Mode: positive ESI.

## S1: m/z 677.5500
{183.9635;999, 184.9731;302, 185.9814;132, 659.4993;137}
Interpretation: Reads as inorganic or metal-containing ion. This scan alone may not settle the call. Estimated probability 0.78. Eluted at 16.1 min.

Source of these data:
Organism: Homo sapiens
Acquired on: LTQ Velos ETD
Clinical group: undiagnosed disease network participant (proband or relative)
Material: blood plasma
Method: LC-MS/MS lipidomics, positive mode
Dataset: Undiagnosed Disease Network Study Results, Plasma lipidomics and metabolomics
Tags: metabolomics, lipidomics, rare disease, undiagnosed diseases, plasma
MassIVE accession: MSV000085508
